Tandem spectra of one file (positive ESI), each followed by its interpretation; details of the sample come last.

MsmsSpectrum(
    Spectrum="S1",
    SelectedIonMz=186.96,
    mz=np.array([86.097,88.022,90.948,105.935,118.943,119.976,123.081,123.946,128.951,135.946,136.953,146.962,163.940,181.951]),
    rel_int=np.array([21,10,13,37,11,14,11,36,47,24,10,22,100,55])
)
Reads as inorganic or metal-containing ion. Confidence 0.80. RT = 2.5 min

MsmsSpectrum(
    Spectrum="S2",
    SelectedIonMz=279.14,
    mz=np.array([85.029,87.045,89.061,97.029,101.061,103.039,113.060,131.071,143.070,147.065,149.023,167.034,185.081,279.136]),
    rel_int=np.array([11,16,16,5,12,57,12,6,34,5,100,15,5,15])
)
Low-mass fragments fit 113.060 C6H9O2+, 101.061 C5H9O2+, 97.029 C5H5O2+, 89.061 C4H9O2+, 87.045 C4H7O2+, 85.029 C4H5O2+. Commonly read as 89.061 (polyethylene glycol unit), though other structures fit. RT = 2.5 min

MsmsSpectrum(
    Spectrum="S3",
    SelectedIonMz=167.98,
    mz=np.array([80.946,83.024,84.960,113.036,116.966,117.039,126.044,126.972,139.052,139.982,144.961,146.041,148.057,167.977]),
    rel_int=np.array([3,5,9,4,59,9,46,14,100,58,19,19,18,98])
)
Reads as inorganic or metal-containing ion. This scan alone may not settle the call. Confidence 0.78. RT = 2.5 min

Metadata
Organism: Homo sapiens
Instrument: Q Exactive
Sample metadata: material: feces; method: Q Exactive
Title: AMG SeedGrant
MassIVE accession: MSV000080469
